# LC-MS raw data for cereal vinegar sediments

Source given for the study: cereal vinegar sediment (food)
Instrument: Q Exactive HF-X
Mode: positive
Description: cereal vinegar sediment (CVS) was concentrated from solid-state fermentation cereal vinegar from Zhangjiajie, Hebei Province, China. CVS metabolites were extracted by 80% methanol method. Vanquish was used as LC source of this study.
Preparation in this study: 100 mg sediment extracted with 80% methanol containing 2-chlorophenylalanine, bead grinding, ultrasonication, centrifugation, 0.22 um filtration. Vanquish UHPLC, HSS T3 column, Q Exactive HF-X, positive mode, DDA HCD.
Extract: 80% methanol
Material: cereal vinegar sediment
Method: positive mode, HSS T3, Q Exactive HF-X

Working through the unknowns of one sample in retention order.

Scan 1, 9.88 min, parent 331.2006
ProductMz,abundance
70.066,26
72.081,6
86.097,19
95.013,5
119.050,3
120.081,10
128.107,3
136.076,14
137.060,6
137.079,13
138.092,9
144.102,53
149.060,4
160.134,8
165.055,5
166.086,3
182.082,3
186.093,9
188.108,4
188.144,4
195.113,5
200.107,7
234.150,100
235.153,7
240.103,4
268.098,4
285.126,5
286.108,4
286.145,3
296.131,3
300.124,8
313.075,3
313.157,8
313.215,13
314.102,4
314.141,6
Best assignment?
By mass alone: 160.134 C8H18NO2+, 144.102 C7H14NO2+, 138.092 C8H12NO+, 136.076 C8H10NO+, 120.081 C8H10N+, 86.097 C5H12N+, 72.081 C4H10N+, 70.066 C4H8N+. Possible markers: 86.097 (leucine or isoleucine immonium), 70.066 (proline immonium). Ranked ion formulas (unconfirmed): C19H27N2O3+, score 0.20. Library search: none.

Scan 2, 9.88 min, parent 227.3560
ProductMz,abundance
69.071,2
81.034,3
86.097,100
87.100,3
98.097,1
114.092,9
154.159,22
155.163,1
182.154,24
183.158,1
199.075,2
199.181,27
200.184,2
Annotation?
No confident formula. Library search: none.

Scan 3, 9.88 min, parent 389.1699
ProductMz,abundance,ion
69.071,28,C5H9+
70.066,44,C4H8N+
72.082,33,C4H10N+
81.034,40,C5H5O+
86.097,95,C5H12N+
105.070,17,C8H9+
109.029,17,C6H5O2+
116.071,51,C5H10NO2+
120.081,31,C8H10N+
149.060,28,C9H9O2+
151.040,17,C8H7O3+
157.822,19,
165.055,55,C9H9O3+
166.086,18,C9H12NO2+
170.081,37,C8H12NO3+
176.071,30,C10H10NO2+
177.056,26,C10H9O3+
178.086,32,C10H12NO2+
189.054,24,
190.086,100,C11H12NO2+
196.098,53,C10H14NO3+
212.129,26,C11H18NO3+
218.119,27,C13H16NO2+
230.102,20,C10H16NO5+
230.140,38,C11H20NO4+
246.113,60,C14H16NO3+
252.784,17,
276.086,20,
277.080,18,
286.107,20,
343.130,37,C18H19N2O5+ loss of C2H6O
343.174,49,
347.165,30,
361.141,25,C18H21N2O6+ loss of C2H4
371.119,25,
371.164,25,
Best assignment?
Tentative composition C20H25N2O6+. Estimated probability 0.79.

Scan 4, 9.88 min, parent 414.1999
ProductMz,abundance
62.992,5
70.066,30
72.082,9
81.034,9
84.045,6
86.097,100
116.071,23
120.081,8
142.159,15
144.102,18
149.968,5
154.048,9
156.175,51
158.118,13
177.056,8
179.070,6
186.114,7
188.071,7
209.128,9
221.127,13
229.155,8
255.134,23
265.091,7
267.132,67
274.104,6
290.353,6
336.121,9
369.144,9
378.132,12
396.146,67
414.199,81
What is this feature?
By mass alone: 158.118 C8H16NO2+, 156.175 C10H22N+, 144.102 C7H14NO2+, 142.159 C9H20N+, 120.081 C8H10N+, 116.071 C5H10NO2+, 86.097 C5H12N+, 84.045 C4H6NO+, 81.034 C5H5O+, 72.082 C4H10N+. Possible markers: 86.097 (leucine or isoleucine immonium). No confident formula. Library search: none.

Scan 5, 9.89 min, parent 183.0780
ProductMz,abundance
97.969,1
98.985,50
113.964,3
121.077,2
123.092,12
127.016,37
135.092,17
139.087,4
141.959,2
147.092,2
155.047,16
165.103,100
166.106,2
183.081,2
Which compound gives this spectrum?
Composition C6H16O4P+; not identified further.

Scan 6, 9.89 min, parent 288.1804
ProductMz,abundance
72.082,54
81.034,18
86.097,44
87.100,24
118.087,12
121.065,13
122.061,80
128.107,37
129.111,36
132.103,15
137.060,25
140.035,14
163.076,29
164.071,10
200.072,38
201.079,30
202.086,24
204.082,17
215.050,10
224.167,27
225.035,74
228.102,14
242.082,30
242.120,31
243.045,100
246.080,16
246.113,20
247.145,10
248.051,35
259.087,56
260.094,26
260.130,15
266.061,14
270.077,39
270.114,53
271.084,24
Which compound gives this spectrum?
Tentative composition C14H26NO5+. This spectrum alone may not be enough to confirm it. Much of the strong signal is not assigned to this ion.

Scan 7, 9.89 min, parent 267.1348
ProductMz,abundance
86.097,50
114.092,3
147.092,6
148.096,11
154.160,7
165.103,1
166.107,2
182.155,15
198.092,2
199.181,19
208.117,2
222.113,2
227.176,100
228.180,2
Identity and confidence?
Tentative composition C13H19N2O4+. A better scan would help confirm this. Much of the strong signal is not assigned to this ion.

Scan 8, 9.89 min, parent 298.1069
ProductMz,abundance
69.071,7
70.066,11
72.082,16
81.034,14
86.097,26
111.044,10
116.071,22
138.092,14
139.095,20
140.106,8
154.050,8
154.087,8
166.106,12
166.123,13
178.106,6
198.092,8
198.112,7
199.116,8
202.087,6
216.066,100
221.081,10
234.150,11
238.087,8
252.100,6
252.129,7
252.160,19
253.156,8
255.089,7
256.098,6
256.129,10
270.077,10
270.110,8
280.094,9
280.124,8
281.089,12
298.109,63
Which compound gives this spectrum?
Losses from the precursor: C2H4 to 270.077. Ranked ion formulas (unconfirmed): C17H16NO4+, score 0.91. Top candidate: [M+H]+ of C17H15NO4. If C17H16NO4+: assigned ions: 270.077 C15H12NO4+, 256.098 C15H14NO3+, 238.087 C15H12NO2+, 221.081 C12H13O4+, 216.066 C12H10NO3+, 202.087 C12H12NO2+, 198.092 C13H12NO+, 154.050 C7H8NO3+, 116.071 C5H10NO2+, 111.044 C6H7O2+, 81.034 C5H5O+, 70.066 C4H8N+, 69.071 C5H9+. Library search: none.

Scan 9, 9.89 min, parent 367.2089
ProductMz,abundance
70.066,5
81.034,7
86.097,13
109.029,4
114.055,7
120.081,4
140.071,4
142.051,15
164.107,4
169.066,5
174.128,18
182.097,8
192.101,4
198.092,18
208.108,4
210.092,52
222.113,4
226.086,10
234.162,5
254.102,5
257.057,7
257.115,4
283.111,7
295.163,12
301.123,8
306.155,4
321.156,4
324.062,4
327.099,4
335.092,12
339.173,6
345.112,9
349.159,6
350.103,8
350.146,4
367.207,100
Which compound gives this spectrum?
By mass alone: 174.128 C12H16N+, 164.107 C10H14NO+, 142.051 C6H8NO3+, 140.071 C7H10NO2+, 120.081 C8H10N+, 114.055 C5H8NO2+, 109.029 C6H5O2+, 86.097 C5H12N+, 81.034 C5H5O+, 70.066 C4H8N+. Possible markers: 86.097 (leucine or isoleucine immonium). No confident formula. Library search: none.

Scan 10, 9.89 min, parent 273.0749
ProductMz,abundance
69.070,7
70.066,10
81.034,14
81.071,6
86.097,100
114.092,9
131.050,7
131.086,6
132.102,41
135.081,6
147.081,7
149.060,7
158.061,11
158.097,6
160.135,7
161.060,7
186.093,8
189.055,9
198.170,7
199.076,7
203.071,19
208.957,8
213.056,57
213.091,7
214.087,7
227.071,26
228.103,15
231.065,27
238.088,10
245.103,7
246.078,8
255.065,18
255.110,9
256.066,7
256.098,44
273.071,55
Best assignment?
Losses from the precursor: H2O to 255.065, C2H2O to 231.065, CH2O2 to 227.071, C2H4O2 to 213.056. By mass alone: 135.081 C9H11O+, 132.102 C6H14NO2+, 131.086 C10H11+, 114.092 C6H12NO+, 86.097 C5H12N+, 81.034 C5H5O+, 70.066 C4H8N+, 69.070 C5H9+. Possible markers: 86.097 (leucine or isoleucine immonium). No confident formula. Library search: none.

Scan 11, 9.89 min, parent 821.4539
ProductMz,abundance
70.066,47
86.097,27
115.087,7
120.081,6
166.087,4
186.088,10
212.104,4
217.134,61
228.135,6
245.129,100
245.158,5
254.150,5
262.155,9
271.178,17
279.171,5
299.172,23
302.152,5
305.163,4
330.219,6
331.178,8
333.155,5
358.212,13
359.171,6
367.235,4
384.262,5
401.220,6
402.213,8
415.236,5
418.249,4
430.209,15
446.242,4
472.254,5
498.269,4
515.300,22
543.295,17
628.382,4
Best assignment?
By mass alone: 120.081 C8H10N+, 115.087 C5H11N2O+, 86.097 C5H12N+, 70.066 C4H8N+. Possible markers: 86.097 (leucine or isoleucine immonium), 70.066 (proline immonium). No confident formula. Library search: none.

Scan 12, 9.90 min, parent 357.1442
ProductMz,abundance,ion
69.071,4,
70.066,21,C4H8N+
72.082,4,
74.024,13,C2H4NO2+
84.045,7,C4H6NO+
85.066,5,C5H9O+
86.097,23,C5H12N+
96.045,30,C5H6NO+
102.056,21,C4H8NO2+
103.055,9,C8H7+
105.071,37,C8H9+
112.076,7,C6H10NO+
116.071,100,C5H10NO2+
130.087,36,C6H12NO2+
131.050,14,C9H7O+
132.102,9,C6H14NO2+
137.061,4,
144.103,8,C7H14NO2+
169.077,8,C11H9N2+
186.092,10,C12H12NO+
189.055,7,C11H9O3+
198.077,5,C9H12NO4+
214.088,22,C13H12NO2+
214.109,6,C10H16NO4+
216.140,13,C14H18NO+
220.134,7,C13H18NO2+
227.103,24,C10H15N2O4+
234.150,11,
244.097,4,C14H14NO3+
262.144,12,
283.099,6,
297.113,5,C18H17O4+ loss of CH4N2O
311.177,7,
316.155,6,
329.167,5,
334.164,10,
Annotation?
Tentative composition C19H21N2O5+. Estimated probability 0.72.

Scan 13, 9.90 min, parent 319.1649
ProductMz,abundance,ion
69.071,5,C5H9+
70.066,13,C4H8N+
72.081,4,C4H10N+
81.034,12,C5H5O+
86.097,16,C5H12N+
95.050,7,C6H7O+
95.086,4,C7H11+
108.045,14,C6H6NO+
120.081,7,C8H10N+
121.102,5,C9H13+
123.045,5,C7H7O2+
126.092,6,C7H12NO+
135.081,6,C9H11O+
135.118,5,C10H15+
136.040,4,C7H6NO2+
153.139,7,C9H17N2+
176.107,7,C11H14NO+
178.087,21,C10H12NO2+
190.088,5,C11H12NO2+
206.080,20,
221.128,4,
231.092,20,C16H11N2+ loss of CH12O4
245.106,7,
256.097,8,
258.080,5,
259.087,15,
273.102,100,C15H15NO4+•
274.107,16,
274.140,6,
291.112,8,
291.172,10,C16H23N2O3+ loss of CO
301.097,59,
301.155,6,
302.103,20,
302.140,6,C17H20NO4+ loss of NH3
319.165,37,C17H23N2O4+ precursor
Which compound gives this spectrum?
Tentative composition C17H23N2O4+. Estimated probability 0.84.

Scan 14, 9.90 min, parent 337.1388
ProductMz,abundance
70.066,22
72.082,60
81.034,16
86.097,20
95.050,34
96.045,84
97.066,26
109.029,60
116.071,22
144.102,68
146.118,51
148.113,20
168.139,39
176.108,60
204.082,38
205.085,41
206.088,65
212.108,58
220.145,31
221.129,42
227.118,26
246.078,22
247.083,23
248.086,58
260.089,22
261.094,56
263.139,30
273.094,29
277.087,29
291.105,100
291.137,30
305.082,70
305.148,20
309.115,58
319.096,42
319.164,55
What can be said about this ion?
Losses from the precursor: C2H2O3 to 263.139. By mass alone: 168.139 C10H18NO+, 148.113 C10H14N+, 146.118 C7H16NO2+, 144.102 C7H14NO2+, 116.071 C5H10NO2+, 109.029 C6H5O2+, 97.066 C6H9O+, 96.045 C5H6NO+, 95.050 C6H7O+, 86.097 C5H12N+, 81.034 C5H5O+, 72.082 C4H10N+, 70.066 C4H8N+. Possible markers: 86.097 (leucine or isoleucine immonium), 70.066 (proline immonium). No confident formula. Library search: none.

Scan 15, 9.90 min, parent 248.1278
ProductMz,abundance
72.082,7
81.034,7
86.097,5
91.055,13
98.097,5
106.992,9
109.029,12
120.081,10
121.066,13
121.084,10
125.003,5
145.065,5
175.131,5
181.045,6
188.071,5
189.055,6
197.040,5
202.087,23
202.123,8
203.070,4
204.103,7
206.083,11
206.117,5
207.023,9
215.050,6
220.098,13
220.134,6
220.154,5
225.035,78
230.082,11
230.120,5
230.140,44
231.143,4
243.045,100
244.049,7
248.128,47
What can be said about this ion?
Tentative composition C14H18NO3+. Much of the strong signal is not assigned to this ion.
